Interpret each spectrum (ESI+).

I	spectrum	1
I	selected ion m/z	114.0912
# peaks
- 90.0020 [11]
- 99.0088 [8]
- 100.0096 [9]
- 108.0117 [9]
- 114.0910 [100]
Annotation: Best ion formula, uncertain: C6H12NO+. This scan alone may not settle the call. tR 8.0 min.

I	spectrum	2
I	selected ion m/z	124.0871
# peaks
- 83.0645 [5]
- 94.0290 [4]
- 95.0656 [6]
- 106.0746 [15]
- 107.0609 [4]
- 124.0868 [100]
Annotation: The ion is C6H10N3+. tR 8.7 min.

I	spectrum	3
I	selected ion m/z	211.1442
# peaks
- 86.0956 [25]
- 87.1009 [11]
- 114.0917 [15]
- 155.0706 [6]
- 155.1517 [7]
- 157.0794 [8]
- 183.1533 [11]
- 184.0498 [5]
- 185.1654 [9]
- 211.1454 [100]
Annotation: Fragments with one fitting formula: 114.0917 C6H12NO+, 86.0956 C5H12N+. Often a marker: 86.0956 (leucine or isoleucine immonium); isomers are possible. No formula scored well. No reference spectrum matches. tR 8.0 min.

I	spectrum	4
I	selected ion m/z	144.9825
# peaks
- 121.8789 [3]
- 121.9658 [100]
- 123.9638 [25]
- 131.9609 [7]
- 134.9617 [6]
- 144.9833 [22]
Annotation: Reads as inorganic or metal-containing ion. (p = 0.80). tR 8.6 min.

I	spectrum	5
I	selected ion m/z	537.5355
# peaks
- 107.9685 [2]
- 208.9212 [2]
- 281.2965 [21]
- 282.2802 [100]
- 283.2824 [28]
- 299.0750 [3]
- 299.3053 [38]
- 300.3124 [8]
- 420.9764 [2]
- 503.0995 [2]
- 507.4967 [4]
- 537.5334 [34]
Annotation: Tentatively N-[2-(hexadecanoylamino)ethyl]hexadecanamide, CCCCCCCCCCCCCCCC(=O)NCCNC(=O)CCCCCCCCCCCCCCC or a related isomer (C34H68N2O2, [M+H]+). Class: Fatty Acyls. (p = 0.66). tR 7.5 min.
Possible structures for C34H68N2O2 [M+H]+ (probability): N-[2-(hexadecanoylamino)ethyl]hexadecanamide, CCCCCCCCCCCCCCCC(=O)NCCNC(=O)CCCCCCCCCCCCCCC 0.66 | other 0.34
Fragment ions: 281.2965 = C18H37N2+ | 282.2802 = C18H36NO+ | 299.3053 = C18H39N2O+ | 537.5334 = precursor

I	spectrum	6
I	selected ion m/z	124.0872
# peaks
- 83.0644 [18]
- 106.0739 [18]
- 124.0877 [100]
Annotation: The ion is C6H10N3+. This scan alone may not settle the call. tR 8.5 min.

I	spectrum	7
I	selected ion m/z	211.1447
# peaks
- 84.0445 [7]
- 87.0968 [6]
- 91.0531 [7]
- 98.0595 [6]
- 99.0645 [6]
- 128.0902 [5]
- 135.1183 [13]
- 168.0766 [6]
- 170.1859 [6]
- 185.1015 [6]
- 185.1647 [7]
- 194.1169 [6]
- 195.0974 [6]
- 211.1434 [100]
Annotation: The ion is C11H19N2O2+. This scan alone may not settle the call. tR 8.6 min.

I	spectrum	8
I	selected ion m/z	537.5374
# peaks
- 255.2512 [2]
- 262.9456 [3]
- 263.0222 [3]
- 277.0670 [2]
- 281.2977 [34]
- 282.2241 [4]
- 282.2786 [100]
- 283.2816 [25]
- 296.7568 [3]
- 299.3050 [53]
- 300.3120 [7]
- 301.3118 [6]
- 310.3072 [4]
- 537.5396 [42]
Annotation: Tentatively N-[2-(hexadecanoylamino)ethyl]hexadecanamide, CCCCCCCCCCCCCCCC(=O)NCCNC(=O)CCCCCCCCCCCCCCC or a related isomer (C34H68N2O2, [M+H]+). This scan alone may not settle the call. (p = 0.63). tR 7.4 min.
Possible structures for C34H68N2O2 [M+H]+ (probability): N-[2-(hexadecanoylamino)ethyl]hexadecanamide, CCCCCCCCCCCCCCCC(=O)NCCNC(=O)CCCCCCCCCCCCCCC 0.63 | other 0.37
Fragment ions: 282.2786 = C18H36NO+ | 299.3050 = C18H39N2O+ | 310.3072 = C20H40NO+ | 537.5396 = precursor

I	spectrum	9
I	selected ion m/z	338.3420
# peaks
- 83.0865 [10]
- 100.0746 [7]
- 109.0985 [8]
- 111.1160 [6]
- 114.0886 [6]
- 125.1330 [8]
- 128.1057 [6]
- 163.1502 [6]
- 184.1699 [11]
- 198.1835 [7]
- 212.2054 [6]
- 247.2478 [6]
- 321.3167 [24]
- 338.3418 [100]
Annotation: A weak lead: FA 22:1 amide, C22H43NO, [M+H]+. tR 7.8 min.

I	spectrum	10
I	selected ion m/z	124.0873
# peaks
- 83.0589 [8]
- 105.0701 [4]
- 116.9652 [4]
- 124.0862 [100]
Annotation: Best ion formula, uncertain: C6H10N3+. tR 8.5 min.

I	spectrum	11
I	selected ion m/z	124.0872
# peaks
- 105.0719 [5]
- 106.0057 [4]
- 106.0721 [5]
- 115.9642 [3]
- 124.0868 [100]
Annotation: Best ion formula, uncertain: C6H10N3+. tR 8.8 min.

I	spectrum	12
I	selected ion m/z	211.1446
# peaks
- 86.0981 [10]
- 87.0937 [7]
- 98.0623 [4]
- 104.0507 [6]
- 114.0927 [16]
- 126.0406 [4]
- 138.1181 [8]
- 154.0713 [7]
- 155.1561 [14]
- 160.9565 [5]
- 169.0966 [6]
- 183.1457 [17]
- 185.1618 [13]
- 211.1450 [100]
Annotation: The ion is C11H19N2O2+. tR 6.4 min.

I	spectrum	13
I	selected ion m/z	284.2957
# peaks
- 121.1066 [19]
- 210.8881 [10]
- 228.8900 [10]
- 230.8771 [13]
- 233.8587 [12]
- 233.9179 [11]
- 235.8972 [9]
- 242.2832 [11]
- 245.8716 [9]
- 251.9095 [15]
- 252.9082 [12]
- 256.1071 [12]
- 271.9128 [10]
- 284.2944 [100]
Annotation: Best ion formula, uncertain: C18H38NO+. tR 7.7 min.

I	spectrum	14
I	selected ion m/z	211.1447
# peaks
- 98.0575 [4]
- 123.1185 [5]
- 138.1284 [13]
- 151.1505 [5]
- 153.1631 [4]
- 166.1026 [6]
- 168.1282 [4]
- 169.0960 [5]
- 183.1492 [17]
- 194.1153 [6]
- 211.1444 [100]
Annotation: Likely formula C11H18N2O2 ([M+H]+, ion C11H19N2O2+). Class: Carboxylic acids and derivatives. (p = 0.88). tR 8.6 min.
Possible structures for C11H18N2O2 [M+H]+ (probability): Cyclo(proline-leucine), CC(C)CC1NC(=O)C2CCCN2C1=O 0.37 | CCCCC1NC(=O)C2CCCN2C1=O 0.04 | other 0.59
Fragment ions: 138.1284 = C9H16N+ (loss of C2H3NO2) | 169.0960 = C8H13N2O2+ (loss of C3H6) | 183.1492 = C10H19N2O+ (loss of CO) | 211.1444 = precursor

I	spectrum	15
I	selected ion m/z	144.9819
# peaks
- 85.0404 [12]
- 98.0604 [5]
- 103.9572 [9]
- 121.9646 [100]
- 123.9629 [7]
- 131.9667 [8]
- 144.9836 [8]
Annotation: Reads as inorganic or metal-containing ion. (p = 0.80). tR 8.6 min.

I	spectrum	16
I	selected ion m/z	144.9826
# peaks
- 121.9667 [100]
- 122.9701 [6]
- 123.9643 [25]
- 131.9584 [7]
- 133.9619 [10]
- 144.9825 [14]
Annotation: Reads as inorganic or metal-containing ion. (p = 0.80). tR 8.4 min.

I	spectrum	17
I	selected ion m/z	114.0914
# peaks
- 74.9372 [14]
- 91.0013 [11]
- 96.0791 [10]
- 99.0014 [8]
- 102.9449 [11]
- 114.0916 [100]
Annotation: The ion is C6H12NO+. tR 7.9 min.

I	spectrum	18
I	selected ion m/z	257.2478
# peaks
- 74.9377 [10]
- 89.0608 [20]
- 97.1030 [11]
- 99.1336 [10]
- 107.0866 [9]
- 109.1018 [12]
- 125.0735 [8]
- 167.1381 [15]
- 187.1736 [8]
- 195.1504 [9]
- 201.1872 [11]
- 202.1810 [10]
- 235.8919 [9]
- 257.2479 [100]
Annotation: Best ion formula, uncertain: C16H33O2+. tR 6.7 min.

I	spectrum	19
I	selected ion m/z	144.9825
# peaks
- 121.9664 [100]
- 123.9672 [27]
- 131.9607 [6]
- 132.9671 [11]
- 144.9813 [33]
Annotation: Best ion formula, uncertain: C2H7ClO3P+. This scan alone may not settle the call. Much of the strong signal is not assigned to this ion. tR 8.6 min.

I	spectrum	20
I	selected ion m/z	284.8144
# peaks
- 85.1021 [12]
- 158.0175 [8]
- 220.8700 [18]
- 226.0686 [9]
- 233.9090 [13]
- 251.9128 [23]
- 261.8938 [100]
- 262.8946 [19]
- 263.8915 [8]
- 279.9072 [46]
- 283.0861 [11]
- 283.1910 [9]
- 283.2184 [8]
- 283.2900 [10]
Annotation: No formula scored well. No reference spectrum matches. tR 8.2 min.

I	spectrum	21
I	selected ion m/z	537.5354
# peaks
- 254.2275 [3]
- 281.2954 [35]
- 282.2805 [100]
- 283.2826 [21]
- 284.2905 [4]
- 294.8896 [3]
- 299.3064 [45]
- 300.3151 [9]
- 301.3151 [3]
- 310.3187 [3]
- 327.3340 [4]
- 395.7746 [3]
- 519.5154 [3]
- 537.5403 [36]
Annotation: Tentatively N-[2-(hexadecanoylamino)ethyl]hexadecanamide, CCCCCCCCCCCCCCCC(=O)NCCNC(=O)CCCCCCCCCCCCCCC or a related isomer (C34H68N2O2, [M+H]+). (p = 0.65). tR 7.5 min.
Possible structures for C34H68N2O2 [M+H]+ (probability): N-[2-(hexadecanoylamino)ethyl]hexadecanamide, CCCCCCCCCCCCCCCC(=O)NCCNC(=O)CCCCCCCCCCCCCCC 0.65 | other 0.35
Fragment ions: 281.2954 = C18H37N2+ | 282.2805 = C18H36NO+ | 299.3064 = C18H39N2O+

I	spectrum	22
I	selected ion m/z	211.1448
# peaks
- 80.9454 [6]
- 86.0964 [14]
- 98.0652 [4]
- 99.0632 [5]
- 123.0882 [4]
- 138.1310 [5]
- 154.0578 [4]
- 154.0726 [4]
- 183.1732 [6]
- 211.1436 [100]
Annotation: Likely formula C11H18N2O2 ([M+H]+, ion C11H19N2O2+). tR 6.5 min.

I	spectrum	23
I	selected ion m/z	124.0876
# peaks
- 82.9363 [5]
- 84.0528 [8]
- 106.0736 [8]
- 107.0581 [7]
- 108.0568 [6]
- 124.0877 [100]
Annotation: Best ion formula, uncertain: C6H10N3+. tR 8.6 min.

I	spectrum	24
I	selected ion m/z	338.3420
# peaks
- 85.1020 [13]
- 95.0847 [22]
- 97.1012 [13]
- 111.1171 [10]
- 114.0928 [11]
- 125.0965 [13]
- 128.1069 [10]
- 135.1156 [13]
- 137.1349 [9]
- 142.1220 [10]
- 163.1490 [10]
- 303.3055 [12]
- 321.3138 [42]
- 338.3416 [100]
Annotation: A weak lead: FA 22:1 amide, C22H43NO, [M+H]+. (p = 0.52). tR 7.8 min.
Fragment ions: 85.1020 = C6H13+ | 95.0847 = C7H11+ | 97.1012 = C7H13+ | 111.1171 = C8H15+ | 125.0965 = C8H13O+ | 128.1069 = C7H14NO+ | 135.1156 = C10H15+ | 142.1220 = C8H16NO+ | 303.3055 = C22H39+ (loss of H2O + NH3) | 321.3138 = C22H41O+ (loss of NH3) | 338.3416 = precursor

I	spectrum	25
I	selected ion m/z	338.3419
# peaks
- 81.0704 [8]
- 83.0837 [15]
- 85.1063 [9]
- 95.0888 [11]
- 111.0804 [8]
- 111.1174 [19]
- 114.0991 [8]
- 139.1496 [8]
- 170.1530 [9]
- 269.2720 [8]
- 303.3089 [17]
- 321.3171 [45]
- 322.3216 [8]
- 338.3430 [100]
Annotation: The ion is C22H44NO+. tR 7.7 min.

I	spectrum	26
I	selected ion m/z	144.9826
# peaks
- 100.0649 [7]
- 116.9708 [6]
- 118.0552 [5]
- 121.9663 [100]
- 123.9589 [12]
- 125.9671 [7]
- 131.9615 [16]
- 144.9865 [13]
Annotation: Reads as inorganic or metal-containing ion. (p = 0.80). tR 8.5 min.

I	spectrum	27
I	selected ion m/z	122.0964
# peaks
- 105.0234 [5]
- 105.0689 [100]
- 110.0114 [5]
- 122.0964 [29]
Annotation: Best ion formula, uncertain: C8H12N+. This scan alone may not settle the call. (p = 0.85). tR 6.8 min.
Fragment ions: 105.0689 = C8H9+ (loss of NH3) | 122.0964 = precursor

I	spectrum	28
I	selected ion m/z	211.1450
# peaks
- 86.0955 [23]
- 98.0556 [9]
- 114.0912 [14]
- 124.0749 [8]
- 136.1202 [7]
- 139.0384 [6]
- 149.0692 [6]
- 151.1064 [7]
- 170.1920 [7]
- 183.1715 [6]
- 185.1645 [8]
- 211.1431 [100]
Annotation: Best ion formula, uncertain: C11H19N2O2+. tR 8.6 min.

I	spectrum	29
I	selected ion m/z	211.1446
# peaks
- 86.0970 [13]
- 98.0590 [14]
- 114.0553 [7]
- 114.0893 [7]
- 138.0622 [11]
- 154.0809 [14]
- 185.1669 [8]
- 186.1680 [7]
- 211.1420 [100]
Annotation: Likely formula C11H18N2O2 ([M+H]+, ion C11H19N2O2+). tR 7.0 min.

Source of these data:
Source given for the study: Homo sapiens
MS platform: maXis
Preparation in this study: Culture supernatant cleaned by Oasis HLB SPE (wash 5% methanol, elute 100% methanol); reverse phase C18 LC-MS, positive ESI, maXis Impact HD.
Sample: strain: Prevotella bivia DNF00650; medium: reinforced clostridial medium; method: C18 reverse phase, positive ESI, maXis Impact HD; extract: SPE, 100% methanol elution; setting: anaerobic; material: culture supernatant
Title: HMP cultures full set
